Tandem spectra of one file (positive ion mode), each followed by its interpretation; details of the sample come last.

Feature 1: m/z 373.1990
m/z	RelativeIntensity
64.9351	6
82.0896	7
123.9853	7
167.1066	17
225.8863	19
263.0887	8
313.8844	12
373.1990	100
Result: Tentative composition C20H30NaO5+. RT = 160 s

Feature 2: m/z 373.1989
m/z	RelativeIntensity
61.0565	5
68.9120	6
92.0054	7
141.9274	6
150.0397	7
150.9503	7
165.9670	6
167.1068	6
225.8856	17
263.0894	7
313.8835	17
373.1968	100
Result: Tentative composition C20H30NaO5+. RT = 163 s

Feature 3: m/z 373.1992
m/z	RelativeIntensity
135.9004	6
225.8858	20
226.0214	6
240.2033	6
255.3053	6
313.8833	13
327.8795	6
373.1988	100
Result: Tentative composition C20H30NaO5+. This ion alone may not settle the call. RT = 157 s

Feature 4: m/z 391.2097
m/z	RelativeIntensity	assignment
57.0625	6
70.0732	6
71.0862	10	C5H11+
109.8452	7
149.0230	65	C8H5O3+
167.0329	9	C8H7O4+
207.0995	14	C10H16NaO3+
233.0095	7
252.9155	16
270.9258	17
312.9196	11
368.9039	8
391.2090	100	C20H32NaO6+ precursor
Result: Tentative composition C20H32NaO6+. Estimated probability 0.77. RT = 160 s

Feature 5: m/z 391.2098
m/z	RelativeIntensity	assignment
53.9699	6
71.0861	8	C5H11+
136.0723	6
149.0235	48	C8H5O3+
167.0343	7	C8H7O4+
210.9223	11
252.9148	12
263.1237	7	C13H20NaO4+
270.9235	11
312.9171	11
358.7015	7
368.9022	7
391.2086	100	C20H32NaO6+ precursor
Result: Tentative composition C20H32NaO6+. Estimated probability 0.70. RT = 157 s

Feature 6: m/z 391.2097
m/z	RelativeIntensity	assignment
57.0705	6	C4H9+
58.0497	4
64.9287	5
71.0861	12	C5H11+
79.0219	6
112.9791	5
149.0233	58	C8H5O3+
167.0325	8
210.9221	8
252.9144	9
259.0698	6
270.9260	10
391.2087	100	C20H32NaO6+ precursor
Result: Tentative composition C20H32NaO6+. A better scan would help confirm this. Estimated probability 0.75. RT = 155 s

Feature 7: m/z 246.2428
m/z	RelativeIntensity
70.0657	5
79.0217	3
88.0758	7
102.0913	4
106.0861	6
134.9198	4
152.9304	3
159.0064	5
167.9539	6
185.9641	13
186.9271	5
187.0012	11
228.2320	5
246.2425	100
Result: Ion formula C14H32NO2+; adduct and structure open. RT = 162 s

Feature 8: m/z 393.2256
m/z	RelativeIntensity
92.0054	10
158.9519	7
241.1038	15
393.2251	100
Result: Tentative composition C20H34NaO6+. RT = 174 s

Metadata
MS platform: LTQ Orbitrap
Preparation in this study: Purified compounds analysed on an LTQ Orbitrap in positive mode.
This injection: run type: standard; material: purified plant natural compounds; method: LTQ Orbitrap, positive mode
Project: MSMS-Chooser-[PF077-STDS-01]
